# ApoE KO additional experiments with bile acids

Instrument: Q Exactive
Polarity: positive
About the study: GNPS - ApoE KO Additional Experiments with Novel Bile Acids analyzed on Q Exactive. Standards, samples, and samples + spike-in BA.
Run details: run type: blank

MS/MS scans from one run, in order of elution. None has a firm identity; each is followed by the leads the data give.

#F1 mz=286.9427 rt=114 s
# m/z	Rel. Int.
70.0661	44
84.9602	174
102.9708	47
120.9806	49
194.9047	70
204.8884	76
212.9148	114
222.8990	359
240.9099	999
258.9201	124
Reads as inorganic or metal-containing ion.

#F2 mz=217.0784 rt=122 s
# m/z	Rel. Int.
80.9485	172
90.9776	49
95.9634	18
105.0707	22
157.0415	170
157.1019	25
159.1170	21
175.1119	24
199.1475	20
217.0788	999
Ion formula probably C13H14OP+.

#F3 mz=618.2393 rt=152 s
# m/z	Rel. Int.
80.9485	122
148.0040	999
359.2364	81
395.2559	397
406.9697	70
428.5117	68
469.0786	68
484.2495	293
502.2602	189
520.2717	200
[M+Na]+ of C26H45NO10S2; a weak lead is 3-Sulfocholyltaurine, CC(CCC(=O)NCCS(=O)(=O)O)C1CCC2C3C(O)CC4CC(OS(=O)(=O)O)CCC4(C)C3CC(O)C12C or something close to it. Class: Steroids and steroid derivatives.
Structure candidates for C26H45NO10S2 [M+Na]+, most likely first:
- 3-Sulfocholyltaurine, CC(CCC(=O)NCCS(=O)(=O)O)C1CCC2C3C(O)CC4CC(OS(=O)(=O)O)CCC4(C)C3CC(O)C12C (0.13)
- CC(CCC(=O)NCCS(=O)(=O)O)C1CCC2C3C(OS(=O)(=O)O)CC4CC(O)CCC4(C)C3CC(O)C12C (0.09)
- CC(CCC(=O)NCCS(=O)(=O)O)C1CCC2C3C(OS(=O)(=O)O)C(O)C4CC(O)CCC4(C)C3CCC12C (0.07)
- something else (0.71)
Assigned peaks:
- m/z 520.2717 C26H43NNaO6S+ loss of H2O4S

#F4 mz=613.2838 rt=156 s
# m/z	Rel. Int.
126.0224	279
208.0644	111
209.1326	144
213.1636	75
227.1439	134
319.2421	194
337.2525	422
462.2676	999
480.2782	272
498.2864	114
[M+NH4]+ of C26H45NO10S2; a weak lead is 3-Sulfocholyltaurine, CC(CCC(=O)NCCS(=O)(=O)O)C1CCC2C3C(O)CC4CC(OS(=O)(=O)O)CCC4(C)C3CC(O)C12C or something close to it. Class: Steroids and steroid derivatives.
Structure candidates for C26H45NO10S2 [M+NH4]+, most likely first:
- 3-Sulfocholyltaurine, CC(CCC(=O)NCCS(=O)(=O)O)C1CCC2C3C(O)CC4CC(OS(=O)(=O)O)CCC4(C)C3CC(O)C12C (0.24)
- CC(CCC(=O)NCCS(=O)(=O)O)C1CCC2C3C(OS(=O)(=O)O)CC4CC(O)CCC4(C)C3CC(O)C12C (0.14)
- CC(CCC(=O)NCCS(=O)(=O)O)C1CCC2C3C(O)CC4CC(O)CCC4(C)C3CC(OS(=O)(=O)O)C12C (in silico) (0.03)
- something else (0.59)
Assigned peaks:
- m/z 227.1439 C16H19O+
- m/z 213.1636 C16H21+
- m/z 208.0644 C7H14NO4S+
- m/z 126.0224 C2H8NO3S+

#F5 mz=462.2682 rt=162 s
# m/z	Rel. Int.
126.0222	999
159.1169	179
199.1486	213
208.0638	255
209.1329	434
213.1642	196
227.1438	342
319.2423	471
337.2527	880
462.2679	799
Ion formula probably C26H40NO4S+.
Assigned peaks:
- m/z 462.2679 C26H40NO4S+ precursor
- m/z 337.2527 C24H33O+
- m/z 319.2423 C24H31+
- m/z 227.1438 C16H19O+
- m/z 213.1642 C16H21+
- m/z 209.1329 C16H17+
- m/z 208.0638 C7H14NO4S+
- m/z 199.1486 C15H19+
- m/z 159.1169 C12H15+
- m/z 126.0222 C2H8NO3S+

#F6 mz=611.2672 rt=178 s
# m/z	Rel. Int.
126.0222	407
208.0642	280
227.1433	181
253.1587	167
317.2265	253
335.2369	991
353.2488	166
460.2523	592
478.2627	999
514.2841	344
Ion C26H47N2O10S2+, likely [M+NH4]+ of C26H43NO10S2; structure open.
Structure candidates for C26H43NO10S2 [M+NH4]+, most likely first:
- CC(CCC(=O)NCCS(=O)(=O)O)C1CCC2C3C(=O)CC4CC(OS(=O)(=O)O)CCC4(C)C3CC(O)C12C (in silico) (0.06)
- CC(CCC(=O)NCCS(=O)(=O)O)C1CCC2C3C(OS(=O)(=O)O)CC4CC(=O)CCC4(C)C3CC(O)C12C (in silico) (0.04)
- something else (0.90)
Assigned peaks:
- m/z 514.2841 C26H44NO7S+ loss of H3NO3S
- m/z 460.2523 C23H40O7S+•
- m/z 227.1433 C16H19O+
- m/z 208.0642 C7H14NO4S+
- m/z 126.0222 C2H8NO3S+

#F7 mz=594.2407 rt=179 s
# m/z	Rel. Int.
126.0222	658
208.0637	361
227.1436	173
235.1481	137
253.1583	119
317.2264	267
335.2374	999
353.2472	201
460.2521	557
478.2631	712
Ion C26H44NO10S2+, likely [M+H]+ of C26H43NO10S2; structure open. Class: Steroids and steroid derivatives.
Structure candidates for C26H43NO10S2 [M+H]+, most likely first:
- CC(CCC(=O)NCCS(=O)(=O)O)C1CCC2C3C(OS(=O)(=O)O)CC4CC(=O)CCC4(C)C3CC(O)C12C (in silico) (0.10)
- CC(CCC(=O)NCCS(=O)(=O)O)C1CCC2C3C(=O)CC4CC(OS(=O)(=O)O)CCC4(C)C3CC(O)C12C (in silico) (0.04)
- CC(CCC(=O)NCCS(=O)(=O)O)C1CCC2C3C(O)CC4CC(=O)CCC4(C)C3CC(OS(=O)(=O)O)C12C (in silico) (0.03)
- something else (0.83)
Assigned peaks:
- m/z 460.2521 C23H40O7S+•
- m/z 353.2472 C24H33O2+
- m/z 335.2374 C24H31O+
- m/z 317.2264 C24H29+
- m/z 253.1583 C18H21O+
- m/z 235.1481 C18H19+
- m/z 227.1436 C16H19O+
- m/z 208.0637 C7H14NO4S+
- m/z 126.0222 C2H8NO3S+

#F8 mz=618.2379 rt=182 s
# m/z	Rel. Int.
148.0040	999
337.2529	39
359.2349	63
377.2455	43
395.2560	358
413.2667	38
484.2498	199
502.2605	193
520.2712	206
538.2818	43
[M+Na]+ of C26H45NO10S2; a weak lead is 3-Sulfocholyltaurine, CC(CCC(=O)NCCS(=O)(=O)O)C1CCC2C3C(O)CC4CC(OS(=O)(=O)O)CCC4(C)C3CC(O)C12C or something close to it. Class: Steroids and steroid derivatives.
Structure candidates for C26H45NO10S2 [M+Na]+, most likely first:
- 3-Sulfocholyltaurine, CC(CCC(=O)NCCS(=O)(=O)O)C1CCC2C3C(O)CC4CC(OS(=O)(=O)O)CCC4(C)C3CC(O)C12C (0.14)
- CC(CCC(=O)NCCS(=O)(=O)O)C1CCC2C3C(OS(=O)(=O)O)CC4CC(O)CCC4(C)C3CC(O)C12C (0.09)
- CC(CCC(=O)NCCS(=O)(=O)O)C1CCC2C3C(OS(=O)(=O)O)C(O)C4CC(O)CCC4(C)C3CCC12C (0.07)
- something else (0.70)
Assigned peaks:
- m/z 538.2818 C26H45NNaO7S+ loss of SO3
- m/z 520.2712 C26H43NNaO6S+ loss of H2O4S

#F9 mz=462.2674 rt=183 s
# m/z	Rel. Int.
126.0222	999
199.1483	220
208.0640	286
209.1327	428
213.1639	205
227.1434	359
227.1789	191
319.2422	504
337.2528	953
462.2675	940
Ion formula probably C26H40NO4S+.
Assigned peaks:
- m/z 462.2675 C26H40NO4S+ precursor
- m/z 337.2528 C24H33O+
- m/z 319.2422 C24H31+
- m/z 227.1789 C17H23+
- m/z 227.1434 C16H19O+
- m/z 213.1639 C16H21+
- m/z 209.1327 C16H17+
- m/z 208.0640 C7H14NO4S+
- m/z 199.1483 C15H19+
- m/z 126.0222 C2H8NO3S+

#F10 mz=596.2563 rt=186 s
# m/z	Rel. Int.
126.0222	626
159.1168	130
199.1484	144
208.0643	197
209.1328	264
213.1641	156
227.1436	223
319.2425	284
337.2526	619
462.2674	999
[M+H]+ of C26H45NO10S2; a weak lead is 3-Sulfocholyltaurine, CC(CCC(=O)NCCS(=O)(=O)O)C1CCC2C3C(O)CC4CC(OS(=O)(=O)O)CCC4(C)C3CC(O)C12C or something close to it. Class: Steroids and steroid derivatives.
Structure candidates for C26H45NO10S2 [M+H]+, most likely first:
- 3-Sulfocholyltaurine, CC(CCC(=O)NCCS(=O)(=O)O)C1CCC2C3C(O)CC4CC(OS(=O)(=O)O)CCC4(C)C3CC(O)C12C (0.40)
- CC(CCC(=O)NCCS(=O)(=O)O)C1CCC2C3C(OS(=O)(=O)O)CC4CC(O)CCC4(C)C3CC(O)C12C (0.13)
- CC(CCC(=O)NCCS(=O)(=O)O)C1CCC2C3C(OS(=O)(=O)O)C(O)C4CC(O)CCC4(C)C3CCC12C (0.06)
- something else (0.41)
Assigned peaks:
- m/z 337.2526 C24H33O+
- m/z 319.2425 C24H31+
- m/z 227.1436 C16H19O+
- m/z 213.1641 C16H21+
- m/z 209.1328 C16H17+
- m/z 208.0643 C7H14NO4S+
- m/z 199.1484 C15H19+
- m/z 159.1168 C12H15+
- m/z 126.0222 C2H8NO3S+

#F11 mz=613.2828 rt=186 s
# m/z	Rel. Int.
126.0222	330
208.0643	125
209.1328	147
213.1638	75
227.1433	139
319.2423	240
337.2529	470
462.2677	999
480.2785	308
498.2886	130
[M+NH4]+ of C26H45NO10S2; a weak lead is 3-Sulfocholyltaurine, CC(CCC(=O)NCCS(=O)(=O)O)C1CCC2C3C(O)CC4CC(OS(=O)(=O)O)CCC4(C)C3CC(O)C12C or something close to it. Class: Steroids and steroid derivatives.
Structure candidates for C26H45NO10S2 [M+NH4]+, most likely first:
- 3-Sulfocholyltaurine, CC(CCC(=O)NCCS(=O)(=O)O)C1CCC2C3C(O)CC4CC(OS(=O)(=O)O)CCC4(C)C3CC(O)C12C (0.26)
- CC(CCC(=O)NCCS(=O)(=O)O)C1CCC2C3C(OS(=O)(=O)O)CC4CC(O)CCC4(C)C3CC(O)C12C (0.16)
- something else (0.58)
Assigned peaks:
- m/z 227.1433 C16H19O+
- m/z 213.1638 C16H21+
- m/z 208.0643 C7H14NO4S+
- m/z 126.0222 C2H8NO3S+

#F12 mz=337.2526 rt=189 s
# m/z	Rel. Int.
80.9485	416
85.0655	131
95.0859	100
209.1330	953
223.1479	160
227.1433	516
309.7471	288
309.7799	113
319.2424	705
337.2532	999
Ion formula probably C24H33O+.
Assigned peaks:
- m/z 337.2532 C24H33O+ precursor
- m/z 319.2424 C24H31+ loss of H2O
- m/z 227.1433 C16H19O+
- m/z 223.1479 C17H19+
- m/z 209.1330 C16H17+
- m/z 95.0859 C7H11+
- m/z 85.0655 C5H9O+

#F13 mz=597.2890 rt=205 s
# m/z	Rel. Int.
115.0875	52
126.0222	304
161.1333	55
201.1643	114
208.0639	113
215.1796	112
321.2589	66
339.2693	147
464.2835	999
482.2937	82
Likely Taurochenodeoxycholic acid 3-sulfate, CC(CCC(=O)NCCS(=O)(=O)O)C1CCC2C3C(O)CC4CC(OS(=O)(=O)O)CCC4(C)C3CCC12C or a close isomer (C26H45NO9S2, [M+NH4]+). Class: Steroids and steroid derivatives.
Structure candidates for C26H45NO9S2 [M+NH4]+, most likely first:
- Taurochenodeoxycholic acid 3-sulfate, CC(CCC(=O)NCCS(=O)(=O)O)C1CCC2C3C(O)CC4CC(OS(=O)(=O)O)CCC4(C)C3CCC12C (0.37)
- Taurochenodeoxycholic acid 7-sulfate, CC(CCC(=O)NCCS(=O)(=O)O)C1CCC2C3C(OS(=O)(=O)O)CC4CC(O)CCC4(C)C3CCC12C (0.12)
- taurodeoxycholic acid 3-sulfate, CC(CCC(=O)NCCS(=O)(=O)O)C1CCC2C3CCC4CC(OS(=O)(=O)O)CCC4(C)C3CC(O)C12C (0.09)
- something else (0.42)
Assigned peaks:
- m/z 339.2693 C24H35O+
- m/z 215.1796 C16H23+
- m/z 208.0639 C7H14NO4S+
- m/z 201.1643 C15H21+
- m/z 161.1333 C12H17+
- m/z 126.0222 C2H8NO3S+
- m/z 115.0875 C5H11N2O+

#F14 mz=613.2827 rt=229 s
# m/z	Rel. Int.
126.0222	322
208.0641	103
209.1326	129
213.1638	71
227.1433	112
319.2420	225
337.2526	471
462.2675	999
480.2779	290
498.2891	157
[M+NH4]+ of C26H45NO10S2; a weak lead is 3-Sulfocholyltaurine, CC(CCC(=O)NCCS(=O)(=O)O)C1CCC2C3C(O)CC4CC(OS(=O)(=O)O)CCC4(C)C3CC(O)C12C or something close to it. Class: Steroids and steroid derivatives.
Structure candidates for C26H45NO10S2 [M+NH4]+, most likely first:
- 3-Sulfocholyltaurine, CC(CCC(=O)NCCS(=O)(=O)O)C1CCC2C3C(O)CC4CC(OS(=O)(=O)O)CCC4(C)C3CC(O)C12C (0.26)
- CC(CCC(=O)NCCS(=O)(=O)O)C1CCC2C3C(OS(=O)(=O)O)CC4CC(O)CCC4(C)C3CC(O)C12C (0.16)
- something else (0.58)
Assigned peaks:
- m/z 227.1433 C16H19O+
- m/z 213.1638 C16H21+
- m/z 208.0641 C7H14NO4S+
- m/z 126.0222 C2H8NO3S+

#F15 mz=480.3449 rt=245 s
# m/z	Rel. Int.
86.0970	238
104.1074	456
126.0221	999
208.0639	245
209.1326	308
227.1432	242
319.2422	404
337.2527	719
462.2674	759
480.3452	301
Ion formula probably C24H51NO6P+.
Assigned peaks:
- m/z 480.3452 C24H51NO6P+ precursor
- m/z 337.2527 C17H38O4P+
- m/z 319.2422 C17H36O3P+
- m/z 227.1432 C16H19O+
- m/z 209.1326 C16H17+
- m/z 104.1074 C5H14NO+
- m/z 86.0970 C5H12N+

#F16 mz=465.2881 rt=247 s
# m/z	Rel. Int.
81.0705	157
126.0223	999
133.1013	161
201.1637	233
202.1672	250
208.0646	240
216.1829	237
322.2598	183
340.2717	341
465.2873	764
By mass alone: 133.1013 C10H13+, 81.0705 C6H9+.

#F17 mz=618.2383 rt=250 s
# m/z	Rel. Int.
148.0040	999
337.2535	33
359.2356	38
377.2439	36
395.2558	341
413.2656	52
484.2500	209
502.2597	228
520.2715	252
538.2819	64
[M+Na]+ of C26H45NO10S2; a weak lead is 3-Sulfocholyltaurine, CC(CCC(=O)NCCS(=O)(=O)O)C1CCC2C3C(O)CC4CC(OS(=O)(=O)O)CCC4(C)C3CC(O)C12C or something close to it. Class: Steroids and steroid derivatives.
Structure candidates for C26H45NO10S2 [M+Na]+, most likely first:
- 3-Sulfocholyltaurine, CC(CCC(=O)NCCS(=O)(=O)O)C1CCC2C3C(O)CC4CC(OS(=O)(=O)O)CCC4(C)C3CC(O)C12C (0.14)
- CC(CCC(=O)NCCS(=O)(=O)O)C1CCC2C3C(OS(=O)(=O)O)CC4CC(O)CCC4(C)C3CC(O)C12C (0.09)
- CC(CCC(=O)NCCS(=O)(=O)O)C1CCC2C3C(OS(=O)(=O)O)C(O)C4CC(O)CCC4(C)C3CCC12C (0.07)
- something else (0.70)
Assigned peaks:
- m/z 538.2819 C26H45NNaO7S+ loss of SO3
- m/z 520.2715 C26H43NNaO6S+ loss of H2O4S
- m/z 413.2656 C24H38NaO4+

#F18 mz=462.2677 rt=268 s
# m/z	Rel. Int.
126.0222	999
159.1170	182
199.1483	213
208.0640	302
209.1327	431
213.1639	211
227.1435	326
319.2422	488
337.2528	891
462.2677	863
Ion formula probably C26H40NO4S+.
Assigned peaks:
- m/z 462.2677 C26H40NO4S+ precursor
- m/z 337.2528 C24H33O+
- m/z 319.2422 C24H31+
- m/z 227.1435 C16H19O+
- m/z 213.1639 C16H21+
- m/z 209.1327 C16H17+
- m/z 208.0640 C7H14NO4S+
- m/z 199.1483 C15H19+
- m/z 159.1170 C12H15+
- m/z 126.0222 C2H8NO3S+

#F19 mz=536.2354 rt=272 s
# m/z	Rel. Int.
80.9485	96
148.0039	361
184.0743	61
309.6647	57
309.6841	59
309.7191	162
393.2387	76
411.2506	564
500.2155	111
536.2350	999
Precursor loses 2 H2O to 500.2155.

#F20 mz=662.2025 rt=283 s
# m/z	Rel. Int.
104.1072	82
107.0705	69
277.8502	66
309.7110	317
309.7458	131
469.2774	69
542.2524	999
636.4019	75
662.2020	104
By mass alone: 107.0705 C4H11O3+, 104.1072 C5H14NO+.

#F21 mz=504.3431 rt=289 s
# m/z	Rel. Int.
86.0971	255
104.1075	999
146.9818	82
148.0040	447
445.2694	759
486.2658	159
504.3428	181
A weak lead: LPC O-16:0, C24H52NO6P, [M+Na]+.
Assigned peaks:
- m/z 504.3428 C24H52NNaO6P+ precursor
- m/z 445.2694 C21H43NaO6P+ loss of C3H9N
- m/z 146.9818 C2H5NaO4P+
- m/z 104.1075 C5H14NO+
- m/z 86.0971 C5H12N+

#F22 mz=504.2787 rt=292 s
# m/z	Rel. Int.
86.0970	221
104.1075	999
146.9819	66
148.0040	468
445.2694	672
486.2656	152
Ion formula probably C26H43NNaO5S+. This scan alone may not settle the call.
Assigned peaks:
- m/z 486.2656 C26H41NNaO4S+ loss of H2O
- m/z 104.1075 C5H14NO+
- m/z 86.0970 C5H12N+

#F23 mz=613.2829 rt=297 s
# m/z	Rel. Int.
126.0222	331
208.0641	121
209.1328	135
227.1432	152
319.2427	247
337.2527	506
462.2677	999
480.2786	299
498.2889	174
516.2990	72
[M+NH4]+ of C26H45NO10S2; a weak lead is 3-Sulfocholyltaurine, CC(CCC(=O)NCCS(=O)(=O)O)C1CCC2C3C(O)CC4CC(OS(=O)(=O)O)CCC4(C)C3CC(O)C12C or something close to it. Class: Steroids and steroid derivatives.
Structure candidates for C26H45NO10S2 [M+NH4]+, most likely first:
- 3-Sulfocholyltaurine, CC(CCC(=O)NCCS(=O)(=O)O)C1CCC2C3C(O)CC4CC(OS(=O)(=O)O)CCC4(C)C3CC(O)C12C (0.26)
- CC(CCC(=O)NCCS(=O)(=O)O)C1CCC2C3C(OS(=O)(=O)O)CC4CC(O)CCC4(C)C3CC(O)C12C (0.16)
- something else (0.58)
Assigned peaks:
- m/z 516.2990 C26H46NO7S+ loss of H3NO3S
- m/z 227.1432 C16H19O+
- m/z 208.0641 C7H14NO4S+
- m/z 126.0222 C2H8NO3S+

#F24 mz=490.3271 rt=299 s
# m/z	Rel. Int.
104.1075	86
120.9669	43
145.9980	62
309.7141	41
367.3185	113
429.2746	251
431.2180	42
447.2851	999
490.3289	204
Likely the lipid LPE O-18:0 (C23H50NO6P, [M+Na]+).
Assigned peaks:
- m/z 490.3289 C23H50NNaO6P+ precursor
- m/z 447.2851 C21H45NaO6P+ loss of C2H5N
- m/z 429.2746 C21H43NaO5P+ loss of C2H7NO
- m/z 367.3185 C21H44NaO3+
- m/z 145.9980 C2H6NNaO3P+
- m/z 104.1075 C5H14NO+

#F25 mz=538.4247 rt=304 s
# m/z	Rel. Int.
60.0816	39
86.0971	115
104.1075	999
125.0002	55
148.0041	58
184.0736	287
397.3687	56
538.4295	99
Ion C28H61NO6P+, likely [M+H]+ of C28H60NO6P; structure open. Class: Glycerophospholipids.
Assigned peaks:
- m/z 538.4295 C28H61NO6P+ precursor
- m/z 397.3687 C25H49O3+
- m/z 184.0736 C5H15NO4P+
- m/z 125.0002 C2H6O4P+
- m/z 104.1075 C5H14NO+
- m/z 86.0971 C5H12N+

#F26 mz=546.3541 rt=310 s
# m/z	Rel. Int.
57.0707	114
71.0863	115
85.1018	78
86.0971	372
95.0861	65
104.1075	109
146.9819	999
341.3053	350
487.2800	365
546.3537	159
Ion C26H54NNaO7P+, likely [M+Na]+ of C26H54NO7P; structure open. Class: Glycerophospholipids.
Assigned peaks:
- m/z 546.3537 C26H54NNaO7P+ precursor
- m/z 487.2800 C23H45NaO7P+ loss of C3H9N
- m/z 341.3053 C21H41O3+
- m/z 146.9819 C2H5NaO4P+
- m/z 104.1075 C5H14NO+
- m/z 95.0861 C7H11+
- m/z 86.0971 C5H12N+
- m/z 85.1018 C6H13+
- m/z 71.0863 C5H11+
- m/z 57.0707 C4H9+

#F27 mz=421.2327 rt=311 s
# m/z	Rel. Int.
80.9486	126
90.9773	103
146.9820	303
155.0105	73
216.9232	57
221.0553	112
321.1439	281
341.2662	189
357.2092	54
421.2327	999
[M+Na]+ of C18H39O7P; best candidate, uncertain: Tri(butoxyethyl)phosphate, CCCCOCCOP(=O)(OCCOCCCC)OCCOCCCC. Class: Organic phosphoric acids and derivatives.
Structure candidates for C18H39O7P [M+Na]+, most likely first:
- Tri(butoxyethyl)phosphate, CCCCOCCOP(=O)(OCCOCCCC)OCCOCCCC (0.65)
- 2-[2-(2-dodecoxyethoxy)ethoxy]ethyl dihydrogen phosphate, CCCCCCCCCCCCOCCOCCOCCOP(=O)(O)O (0.03)
- something else (0.32)
Assigned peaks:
- m/z 421.2327 C18H39NaO7P+ precursor
- m/z 341.2662 C18H38NaO4+ loss of HPO3
- m/z 321.1439 C12H27NaO6P+
- m/z 221.0553 C6H15NaO5P+
- m/z 146.9820 C2H5NaO4P+

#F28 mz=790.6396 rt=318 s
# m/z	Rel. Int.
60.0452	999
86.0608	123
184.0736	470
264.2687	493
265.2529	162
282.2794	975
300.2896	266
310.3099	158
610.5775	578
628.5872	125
Precursor loses C6H10O5 to 628.5872, C6H12O6 to 610.5775. By mass alone: 86.0608 C4H8NO+, 60.0452 C2H6NO+.

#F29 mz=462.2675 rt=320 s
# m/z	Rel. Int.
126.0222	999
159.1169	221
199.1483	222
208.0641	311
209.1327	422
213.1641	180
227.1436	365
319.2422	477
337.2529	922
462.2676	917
Ion formula probably C26H40NO4S+.
Assigned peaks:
- m/z 462.2676 C26H40NO4S+ precursor
- m/z 337.2529 C24H33O+
- m/z 319.2422 C24H31+
- m/z 227.1436 C16H19O+
- m/z 213.1641 C16H21+
- m/z 209.1327 C16H17+
- m/z 208.0641 C7H14NO4S+
- m/z 199.1483 C15H19+
- m/z 159.1169 C12H15+
- m/z 126.0222 C2H8NO3S+

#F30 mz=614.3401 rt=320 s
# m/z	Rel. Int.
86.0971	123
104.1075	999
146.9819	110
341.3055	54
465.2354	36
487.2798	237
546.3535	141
By mass alone: 104.1075 C5H14NO+, 86.0971 C5H12N+.
